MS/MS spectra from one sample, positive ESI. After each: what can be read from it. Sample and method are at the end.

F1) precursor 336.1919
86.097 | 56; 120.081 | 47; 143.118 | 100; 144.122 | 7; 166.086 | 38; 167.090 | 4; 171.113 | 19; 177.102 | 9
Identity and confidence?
[M+H]+ of C17H25N3O4; a weak lead is Gly-Leu-Phe, CC(C)CC(NC(=O)CN)C(=O)NC(Cc1ccccc1)C(=O)O or something close to it. Observed at 2.5 min.
Chance of each structure for C17H25N3O4 [M+H]+: Gly-Leu-Phe, CC(C)CC(NC(=O)CN)C(=O)NC(Cc1ccccc1)C(=O)O, p=29%; Gly-Phe-Leu, CC(C)CC(NC(=O)C(Cc1ccccc1)NC(=O)CN)C(=O)O, p=5%; Gly-Phe-Ile, CCC(C)C(NC(=O)C(Cc1ccccc1)NC(=O)CN)C(=O)O, p=5%; Gly-Ile-Phe, CCC(C)C(NC(=O)CN)C(=O)NC(Cc1ccccc1)C(=O)O, p=5%; something else, p=56%
Assigned peaks: 86.097: C5H12N+; 143.118: C7H15N2O+; 166.086: C9H12NO2+; 171.113: C8H15N2O2+; 177.102: C10H13N2O+

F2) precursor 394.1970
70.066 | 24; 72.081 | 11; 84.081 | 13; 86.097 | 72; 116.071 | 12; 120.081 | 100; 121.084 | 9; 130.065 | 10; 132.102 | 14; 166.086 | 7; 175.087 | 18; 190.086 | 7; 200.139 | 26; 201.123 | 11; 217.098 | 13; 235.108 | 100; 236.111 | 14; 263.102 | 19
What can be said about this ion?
Likely formula C19H27N3O6 ([M+H]+, ion C19H28N3O6+). Likely class: Polypeptides. Observed at 2.5 min.
Chance of each structure for C19H27N3O6 [M+H]+: Asp-Phe-Ile, CCC(C)C(NC(=O)C(Cc1ccccc1)NC(=O)C(N)CC(=O)O)C(=O)O, p=17%; Asp-Ile-Phe, CCC(C)C(NC(=O)C(N)CC(=O)O)C(=O)NC(Cc1ccccc1)C(=O)O, p=4%; something else, p=79%
Assigned peaks: 70.066: C4H8N+; 72.081: C4H10N+; 84.081: C5H10N+; 86.097: C5H12N+; 116.071: C5H10NO2+; 130.065: C9H8N+; 132.102: C6H14NO2+; 166.086: C9H12NO2+; 175.087: C10H11N2O+; 190.086: C11H12NO2+; 200.139: C9H18N3O2+; 201.123: C9H17N2O3+; 217.098: C12H13N2O2+; 235.108: C12H15N2O3+; 263.102: C13H15N2O4+

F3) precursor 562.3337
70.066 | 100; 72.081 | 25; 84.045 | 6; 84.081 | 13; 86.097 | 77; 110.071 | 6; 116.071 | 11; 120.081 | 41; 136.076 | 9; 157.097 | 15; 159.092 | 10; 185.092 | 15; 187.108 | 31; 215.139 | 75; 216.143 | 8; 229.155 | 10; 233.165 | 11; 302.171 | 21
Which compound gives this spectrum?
Best ion formula, uncertain: C27H44N7O6+. Another ion of the same compound would help confirm this. Observed at 2.6 min.
Assigned peaks: 70.066: C4H8N+; 72.081: C4H10N+; 84.045: C4H6NO+; 84.081: C5H10N+; 86.097: C5H12N+; 110.071: C5H8N3+; 116.071: C5H10NO2+; 136.076: C8H10NO+; 157.097: C7H13N2O2+; 159.092: C10H11N2+; 185.092: C8H13N2O3+; 187.108: C8H15N2O3+; 215.139: C10H19N2O3+; 229.155: C11H21N2O3+; 233.165: C14H21N2O+; 302.171: C13H24N3O5+

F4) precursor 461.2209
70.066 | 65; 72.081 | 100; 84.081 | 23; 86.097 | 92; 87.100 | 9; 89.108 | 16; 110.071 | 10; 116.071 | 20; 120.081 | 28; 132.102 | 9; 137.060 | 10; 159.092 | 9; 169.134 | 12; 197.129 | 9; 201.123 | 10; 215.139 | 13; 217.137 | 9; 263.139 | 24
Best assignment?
By mass alone: 159.092 C10H11N2+, 116.071 C5H10NO2+, 89.108 C4H13N2+, 86.097 C5H12N+, 84.081 C5H10N+, 72.081 C4H10N+, 70.066 C4H8N+. Often a marker: 86.097 (leucine or isoleucine immonium), 84.081 (lysine or pipecolate immonium), 70.066 (proline immonium); isomers are possible. Formula candidates: C23H33N4O4S+ (97% of fragment height). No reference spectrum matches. Observed at 2.6 min.

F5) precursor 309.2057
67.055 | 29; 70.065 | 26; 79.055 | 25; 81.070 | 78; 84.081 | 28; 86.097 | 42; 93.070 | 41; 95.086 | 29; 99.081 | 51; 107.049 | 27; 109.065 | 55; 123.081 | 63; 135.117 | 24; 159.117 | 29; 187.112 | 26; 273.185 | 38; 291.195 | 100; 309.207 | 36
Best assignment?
Precursor loses H2O to 291.195, 2 H2O to 273.185. By mass alone: 159.117 C12H15+, 135.117 C10H15+, 123.081 C8H11O+, 109.065 C7H9O+, 99.081 C6H11O+, 95.086 C7H11+, 93.070 C7H9+, 86.097 C5H12N+, 84.081 C5H10N+, 81.070 C6H9+, 79.055 C6H7+, 70.065 C4H8N+, 67.055 C5H7+. Often a marker: 86.097 (leucine or isoleucine immonium), 84.081 (lysine or pipecolate immonium), 70.065 (proline immonium); isomers are possible. No confident formula. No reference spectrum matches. Observed at 2.6 min.

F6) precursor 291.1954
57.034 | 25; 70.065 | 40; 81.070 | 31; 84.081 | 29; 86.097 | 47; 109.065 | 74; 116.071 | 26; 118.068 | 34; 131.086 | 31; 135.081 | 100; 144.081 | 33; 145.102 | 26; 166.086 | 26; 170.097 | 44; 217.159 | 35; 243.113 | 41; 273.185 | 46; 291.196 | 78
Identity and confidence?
Precursor loses H2O to 273.185. By mass alone: 145.102 C11H13+, 131.086 C10H11+, 109.065 C7H9O+, 86.097 C5H12N+, 84.081 C5H10N+, 81.070 C6H9+, 70.065 C4H8N+, 57.034 C3H5O+. Often a marker: 86.097 (leucine or isoleucine immonium), 84.081 (lysine or pipecolate immonium), 70.065 (proline immonium); isomers are possible. No confident formula. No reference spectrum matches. Observed at 2.6 min.

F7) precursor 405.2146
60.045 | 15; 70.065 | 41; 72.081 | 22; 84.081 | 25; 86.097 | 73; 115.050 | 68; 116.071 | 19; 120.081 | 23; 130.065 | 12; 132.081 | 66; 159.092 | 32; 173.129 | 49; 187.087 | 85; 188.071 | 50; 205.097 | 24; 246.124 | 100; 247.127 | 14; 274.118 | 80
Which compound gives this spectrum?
Likely formula C20H28N4O5 ([M+H]+, ion C20H29N4O5+). Likely class: Carboxylic acids and derivatives. Observed at 2.6 min.
Chance of each structure for C20H28N4O5 [M+H]+: CCC(C)C(NC(=O)C(Cc1c[nH]c2ccccc12)NC(=O)C(N)CO)C(=O)O, p=22%; CC(C)CC(NC(=O)C(Cc1c[nH]c2ccccc12)NC(=O)C(N)CO)C(=O)O, p=9%; something else, p=69%
Assigned peaks: 60.045: C2H6NO+; 70.065: C4H8N+; 72.081: C4H10N+; 84.081: C5H10N+; 86.097: C5H12N+; 115.050: C4H7N2O2+; 116.071: C5H10NO2+; 130.065: C9H8N+; 132.081: C9H10N+; 159.092: C10H11N2+; 173.129: C8H17N2O2+; 187.087: C11H11N2O+; 188.071: C11H10NO2+; 205.097: C11H13N2O2+; 246.124: C13H16N3O2+; 274.118: C14H16N3O3+

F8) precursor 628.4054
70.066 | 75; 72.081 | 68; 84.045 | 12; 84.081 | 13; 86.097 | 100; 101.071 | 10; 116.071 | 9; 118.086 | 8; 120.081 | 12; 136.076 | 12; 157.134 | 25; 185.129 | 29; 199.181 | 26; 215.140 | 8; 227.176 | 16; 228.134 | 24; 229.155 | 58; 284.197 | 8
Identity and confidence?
Likely formula C29H53N7O8 ([M+H]+, ion C29H54N7O8+). A better scan would help confirm this. Observed at 2.6 min.
Assigned peaks: 70.066: C4H8N+; 72.081: C4H10N+; 84.045: C4H6NO+; 84.081: C5H10N+; 86.097: C5H12N+; 101.071: C4H9N2O+; 116.071: C5H10NO2+; 118.086: C5H12NO2+; 136.076: C8H10NO+; 157.134: C8H17N2O+; 185.129: C9H17N2O2+; 199.181: C11H23N2O+; 215.140: C10H19N2O3+; 227.176: C12H23N2O2+; 228.134: C10H18N3O3+; 229.155: C11H21N2O3+; 284.197: C14H26N3O3+

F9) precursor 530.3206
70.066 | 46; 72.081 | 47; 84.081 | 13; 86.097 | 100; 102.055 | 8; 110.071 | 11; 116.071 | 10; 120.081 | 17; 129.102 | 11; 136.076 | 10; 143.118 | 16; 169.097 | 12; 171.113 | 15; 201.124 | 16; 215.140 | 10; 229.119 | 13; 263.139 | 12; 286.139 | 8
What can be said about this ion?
By mass alone: 143.118 C7H15N2O+, 116.071 C5H10NO2+, 102.055 C4H8NO2+, 86.097 C5H12N+, 84.081 C5H10N+, 72.081 C4H10N+, 70.066 C4H8N+. Often a marker: 86.097 (leucine or isoleucine immonium), 70.066 (proline immonium); isomers are possible. No confident formula. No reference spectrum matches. Observed at 2.6 min.

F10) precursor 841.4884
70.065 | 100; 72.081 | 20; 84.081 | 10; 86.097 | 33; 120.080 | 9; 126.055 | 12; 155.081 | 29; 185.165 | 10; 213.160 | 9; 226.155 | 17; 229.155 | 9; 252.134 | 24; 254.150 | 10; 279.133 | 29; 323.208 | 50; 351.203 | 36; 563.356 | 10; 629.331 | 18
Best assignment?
Likely formula C42H64N8O10 ([M+H]+, ion C42H65N8O10+). Observed at 2.6 min.
Assigned peaks: 70.065: C4H8N+; 72.081: C4H10N+; 84.081: C5H10N+; 86.097: C5H12N+; 126.055: C6H8NO2+; 155.081: C7H11N2O2+; 185.165: C10H21N2O+; 213.160: C11H21N2O2+; 226.155: C11H20N3O2+; 229.155: C11H21N2O3+; 252.134: C12H18N3O3+; 254.150: C12H20N3O3+; 279.133: C14H19N2O4+

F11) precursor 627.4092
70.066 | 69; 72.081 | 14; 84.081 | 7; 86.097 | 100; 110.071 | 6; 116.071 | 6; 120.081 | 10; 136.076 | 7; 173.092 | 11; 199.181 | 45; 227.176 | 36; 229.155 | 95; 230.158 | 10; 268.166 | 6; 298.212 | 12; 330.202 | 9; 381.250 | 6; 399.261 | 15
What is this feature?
Best ion formula, uncertain: C30H55N6O8+. Observed at 2.6 min.
Assigned peaks: 70.066: C4H8N+; 72.081: C4H10N+; 84.081: C5H10N+; 86.097: C5H12N+; 110.071: C5H8N3+; 116.071: C5H10NO2+; 136.076: C8H10NO+; 173.092: C7H13N2O3+; 199.181: C11H23N2O+; 227.176: C12H23N2O2+; 229.155: C11H21N2O3+; 268.166: C13H22N3O3+; 298.212: C15H28N3O3+; 330.202: C15H28N3O5+; 399.261: C19H35N4O5+

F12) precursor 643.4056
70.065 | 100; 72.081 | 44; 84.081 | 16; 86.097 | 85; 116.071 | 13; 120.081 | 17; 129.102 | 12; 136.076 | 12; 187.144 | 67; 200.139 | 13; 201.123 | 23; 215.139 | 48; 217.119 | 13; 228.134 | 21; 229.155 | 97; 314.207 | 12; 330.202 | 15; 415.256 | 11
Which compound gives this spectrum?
Likely formula C30H54N6O9 ([M+H]+, ion C30H55N6O9+). Observed at 2.6 min.
Assigned peaks: 70.065: C4H8N+; 72.081: C4H10N+; 84.081: C5H10N+; 86.097: C5H12N+; 116.071: C5H10NO2+; 129.102: C6H13N2O+; 136.076: C8H10NO+; 187.144: C9H19N2O2+; 200.139: C9H18N3O2+; 201.123: C9H17N2O3+; 215.139: C10H19N2O3+; 228.134: C10H18N3O3+; 229.155: C11H21N2O3+; 314.207: C15H28N3O4+; 330.202: C15H28N3O5+; 415.256: C19H35N4O6+

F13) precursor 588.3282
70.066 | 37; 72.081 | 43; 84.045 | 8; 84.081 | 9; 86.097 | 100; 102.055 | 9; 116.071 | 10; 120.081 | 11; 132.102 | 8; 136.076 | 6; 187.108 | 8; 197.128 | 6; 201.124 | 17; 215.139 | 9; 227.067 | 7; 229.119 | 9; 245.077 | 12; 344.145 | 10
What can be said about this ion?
By mass alone: 136.076 C8H10NO+, 116.071 C5H10NO2+, 102.055 C4H8NO2+, 86.097 C5H12N+, 84.081 C5H10N+, 84.045 C4H6NO+, 72.081 C4H10N+, 70.066 C4H8N+. Often a marker: 86.097 (leucine or isoleucine immonium), 70.066 (proline immonium); isomers are possible. Formula candidates: C31H46N3O8+ (100% of fragment height). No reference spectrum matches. Observed at 2.6 min.

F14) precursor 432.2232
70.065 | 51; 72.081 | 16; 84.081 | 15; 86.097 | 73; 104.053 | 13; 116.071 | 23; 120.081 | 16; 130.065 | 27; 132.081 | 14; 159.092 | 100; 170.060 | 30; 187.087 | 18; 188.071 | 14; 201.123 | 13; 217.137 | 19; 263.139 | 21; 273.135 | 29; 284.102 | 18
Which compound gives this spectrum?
[M+H]+ of C21H29N5O5; a weak lead is CCC(C)C(NC(=O)C(CC(N)=O)NC(=O)C(N)Cc1c[nH]c2ccccc12)C(=O)O or something close to it. Likely class: Polypeptides. Observed at 2.7 min.
Assigned peaks: 70.065: C4H8N+; 72.081: C4H10N+; 84.081: C5H10N+; 86.097: C5H12N+; 116.071: C5H10NO2+; 130.065: C9H8N+; 132.081: C9H10N+; 159.092: C10H11N2+; 170.060: C11H8NO+; 187.087: C11H11N2O+; 188.071: C11H10NO2+; 201.123: C9H17N2O3+; 263.139: C14H19N2O3+; 273.135: C14H17N4O2+; 284.102: C15H14N3O3+

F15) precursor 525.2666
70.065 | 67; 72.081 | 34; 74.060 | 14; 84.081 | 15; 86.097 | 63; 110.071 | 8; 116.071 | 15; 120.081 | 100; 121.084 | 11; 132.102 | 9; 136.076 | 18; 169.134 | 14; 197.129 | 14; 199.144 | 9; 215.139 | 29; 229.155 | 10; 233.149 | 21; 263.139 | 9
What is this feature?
By mass alone: 136.076 C8H10NO+, 116.071 C5H10NO2+, 86.097 C5H12N+, 84.081 C5H10N+, 74.060 C3H8NO+, 72.081 C4H10N+, 70.065 C4H8N+. Often a marker: 136.076 (tyrosine immonium), 86.097 (leucine or isoleucine immonium), 84.081 (lysine or pipecolate immonium); isomers are possible. Formula candidates: C22H41N2O12+ (93% of fragment height). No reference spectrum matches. Observed at 2.7 min.

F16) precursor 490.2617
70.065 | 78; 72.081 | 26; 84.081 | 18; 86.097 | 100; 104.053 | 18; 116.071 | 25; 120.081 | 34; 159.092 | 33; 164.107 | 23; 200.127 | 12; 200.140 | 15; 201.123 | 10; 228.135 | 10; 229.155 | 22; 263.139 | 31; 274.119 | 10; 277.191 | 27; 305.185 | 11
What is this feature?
By mass alone: 159.092 C10H11N2+, 116.071 C5H10NO2+, 86.097 C5H12N+, 84.081 C5H10N+, 72.081 C4H10N+, 70.065 C4H8N+. Often a marker: 159.092 (tryptophan immonium), 86.097 (leucine or isoleucine immonium), 84.081 (lysine or pipecolate immonium); isomers are possible. No confident formula. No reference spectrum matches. Observed at 2.7 min.

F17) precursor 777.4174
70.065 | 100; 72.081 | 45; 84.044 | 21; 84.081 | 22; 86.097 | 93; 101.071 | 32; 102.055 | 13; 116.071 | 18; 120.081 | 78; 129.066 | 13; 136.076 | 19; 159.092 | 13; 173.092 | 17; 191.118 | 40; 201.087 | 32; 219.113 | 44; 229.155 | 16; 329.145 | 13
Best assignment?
Best ion formula, uncertain: C36H57N8O11+. Observed at 2.7 min.
Assigned peaks: 70.065: C4H8N+; 72.081: C4H10N+; 84.044: C4H6NO+; 84.081: C5H10N+; 86.097: C5H12N+; 101.071: C4H9N2O+; 102.055: C4H8NO2+; 116.071: C5H10NO2+; 129.066: C5H9N2O2+; 136.076: C8H10NO+; 159.092: C10H11N2+; 173.092: C7H13N2O3+; 191.118: C11H15N2O+; 201.087: C8H13N2O4+; 219.113: C12H15N2O2+; 229.155: C11H21N2O3+

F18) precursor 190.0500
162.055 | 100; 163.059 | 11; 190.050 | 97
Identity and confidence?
[M+H]+ of C10H7NO3, probably Kynurenic acid, O=C(O)c1cc(=O)c2ccccc2[nH]1. Likely class: Quinolines and derivatives. Observed at 2.7 min.
Chance of each structure for C10H7NO3 [M+H]+: Kynurenic acid, O=C(O)c1cc(=O)c2ccccc2[nH]1, p=71%; 8-hydroxy-2-quinolinecarboxylic acid, O=C(O)c1ccc2cccc(O)c2n1, p=5%; something else, p=24%
Assigned peaks: 162.055: C9H8NO2+ (loss of CO); 190.050: precursor

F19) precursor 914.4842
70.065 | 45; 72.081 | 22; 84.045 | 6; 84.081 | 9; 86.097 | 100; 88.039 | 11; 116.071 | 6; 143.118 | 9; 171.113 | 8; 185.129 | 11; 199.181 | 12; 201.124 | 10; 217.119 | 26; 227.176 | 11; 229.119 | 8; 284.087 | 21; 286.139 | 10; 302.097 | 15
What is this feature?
Best ion formula, uncertain: C40H68N9O15+. Observed at 2.7 min.
Assigned peaks: 70.065: C4H8N+; 72.081: C4H10N+; 84.045: C4H6NO+; 84.081: C5H10N+; 86.097: C5H12N+; 88.039: C3H6NO2+; 116.071: C5H10NO2+; 143.118: C7H15N2O+; 171.113: C8H15N2O2+; 185.129: C9H17N2O2+; 199.181: C11H23N2O+; 201.124: C9H17N2O3+; 227.176: C12H23N2O2+; 284.087: C11H14N3O6+

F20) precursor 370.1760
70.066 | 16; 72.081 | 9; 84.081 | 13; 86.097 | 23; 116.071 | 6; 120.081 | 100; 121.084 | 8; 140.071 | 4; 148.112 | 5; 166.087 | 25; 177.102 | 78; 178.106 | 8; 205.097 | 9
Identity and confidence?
[M+H]+ of C20H23N3O4; a weak lead is Gly-Phe-Phe, NCC(=O)NC(Cc1ccccc1)C(=O)NC(Cc1ccccc1)C(=O)O or something close to it. Likely class: Carboxylic acids and derivatives. Observed at 2.7 min.
Chance of each structure for C20H23N3O4 [M+H]+: Gly-Phe-Phe, NCC(=O)NC(Cc1ccccc1)C(=O)NC(Cc1ccccc1)C(=O)O, p=65%; Phe-Gly-Phe, NC(Cc1ccccc1)C(=O)NCC(=O)NC(Cc1ccccc1)C(=O)O, p=5%; something else, p=30%
Assigned peaks: 70.066: C4H8N+; 72.081: C4H10N+; 84.081: C5H10N+; 86.097: C5H12N+; 116.071: C5H10NO2+; 140.071: C7H10NO2+; 148.112: C10H14N+; 166.087: C9H12NO2+; 177.102: C10H13N2O+; 205.097: C11H13N2O2+

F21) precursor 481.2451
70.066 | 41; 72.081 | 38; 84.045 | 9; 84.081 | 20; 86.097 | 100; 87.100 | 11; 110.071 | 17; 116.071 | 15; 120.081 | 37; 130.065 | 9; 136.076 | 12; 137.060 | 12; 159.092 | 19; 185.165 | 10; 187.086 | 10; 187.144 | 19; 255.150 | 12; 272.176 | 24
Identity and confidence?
[M+H]+ of C26H32N4O5; a weak lead is CCC(C)C(NC(=O)C(N)Cc1c[nH]c2ccccc12)C(=O)NC(Cc1ccc(O)cc1)C(=O)O or something close to it. Observed at 2.7 min.
Chance of each structure for C26H32N4O5 [M+H]+: CCC(C)C(NC(=O)C(N)Cc1c[nH]c2ccccc12)C(=O)NC(Cc1ccc(O)cc1)C(=O)O, p=9%; CC(C)CC(N)C(=O)NC(Cc1c[nH]c2ccccc12)C(=O)NC(Cc1ccc(O)cc1)C(=O)O, p=4%; something else, p=87%
Assigned peaks: 70.066: C4H8N+; 72.081: C4H10N+; 84.045: C4H6NO+; 84.081: C5H10N+; 86.097: C5H12N+; 110.071: C5H8N3+; 116.071: C5H10NO2+; 130.065: C9H8N+; 136.076: C8H10NO+; 137.060: C8H9O2+; 159.092: C10H11N2+; 185.165: C10H21N2O+; 187.086: C11H11N2O+; 187.144: C9H19N2O2+; 255.150: C16H19N2O+; 272.176: C16H22N3O+

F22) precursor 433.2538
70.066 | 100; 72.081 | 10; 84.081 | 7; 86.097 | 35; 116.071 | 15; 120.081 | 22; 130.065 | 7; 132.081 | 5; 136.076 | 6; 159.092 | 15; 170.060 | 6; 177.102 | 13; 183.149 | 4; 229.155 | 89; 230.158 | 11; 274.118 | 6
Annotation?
By mass alone: 159.092 C10H11N2+, 136.076 C8H10NO+, 132.081 C9H10N+, 130.065 C9H8N+, 116.071 C5H10NO2+, 86.097 C5H12N+, 84.081 C5H10N+, 72.081 C4H10N+, 70.066 C4H8N+. Often a marker: 86.097 (leucine or isoleucine immonium), 70.066 (proline immonium); isomers are possible. Formula candidates: C20H37N2O8+ (89% of fragment height). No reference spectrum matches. Observed at 2.7 min.

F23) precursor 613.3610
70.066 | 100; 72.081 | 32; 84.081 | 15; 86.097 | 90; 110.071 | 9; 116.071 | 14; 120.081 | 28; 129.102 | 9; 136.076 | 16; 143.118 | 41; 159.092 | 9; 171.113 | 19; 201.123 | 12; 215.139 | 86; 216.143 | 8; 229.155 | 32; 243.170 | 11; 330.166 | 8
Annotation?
By mass alone: 159.092 C10H11N2+, 136.076 C8H10NO+, 116.071 C5H10NO2+, 86.097 C5H12N+, 84.081 C5H10N+, 72.081 C4H10N+, 70.066 C4H8N+. Often a marker: 136.076 (tyrosine immonium), 86.097 (leucine or isoleucine immonium), 84.081 (lysine or pipecolate immonium); isomers are possible. No confident formula. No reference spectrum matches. Observed at 2.7 min.

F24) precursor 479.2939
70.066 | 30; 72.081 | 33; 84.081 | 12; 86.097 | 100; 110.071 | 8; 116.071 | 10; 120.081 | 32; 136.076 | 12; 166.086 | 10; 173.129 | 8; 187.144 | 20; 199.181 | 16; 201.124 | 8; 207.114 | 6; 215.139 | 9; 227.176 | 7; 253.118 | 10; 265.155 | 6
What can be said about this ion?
Formula candidates: C26H43N2O4S+ (96% of fragment height). If C26H43N2O4S+: fragment formulas: 265.155 C14H21N2O3+, 253.118 C12H17N2O4+, 227.176 C12H23N2O2+, 215.139 C10H19N2O3+, 207.114 C11H15N2O2+, 201.124 C9H17N2O3+, 199.181 C11H23N2O+, 187.144 C9H19N2O2+, 173.129 C8H17N2O2+, 166.086 C9H12NO2+, 136.076 C8H10NO+, 116.071 C5H10NO2+, 86.097 C5H12N+, 84.081 C5H10N+, 72.081 C4H10N+, 70.066 C4H8N+. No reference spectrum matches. Observed at 2.7 min.

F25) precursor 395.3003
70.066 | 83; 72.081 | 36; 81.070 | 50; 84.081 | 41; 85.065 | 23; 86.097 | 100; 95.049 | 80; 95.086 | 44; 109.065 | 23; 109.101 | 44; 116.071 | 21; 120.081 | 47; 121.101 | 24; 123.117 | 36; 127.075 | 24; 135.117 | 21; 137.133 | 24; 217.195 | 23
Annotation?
By mass alone: 137.133 C10H17+, 135.117 C10H15+, 123.117 C9H15+, 121.101 C9H13+, 116.071 C5H10NO2+, 109.101 C8H13+, 95.086 C7H11+, 86.097 C5H12N+, 85.065 C5H9O+, 84.081 C5H10N+, 81.070 C6H9+, 72.081 C4H10N+, 70.066 C4H8N+. Often a marker: 86.097 (leucine or isoleucine immonium), 84.081 (lysine or pipecolate immonium), 70.066 (proline immonium); isomers are possible. No confident formula. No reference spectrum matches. Observed at 2.7 min.

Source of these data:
Organism or sample type: Mus musculus
Instrument: Q Exactive
Strain: C57BL/6N
Method: C18 UHPLC, Q Exactive, positive mode
Material: feces
Title: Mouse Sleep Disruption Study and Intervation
Tags: Sleep Disruption
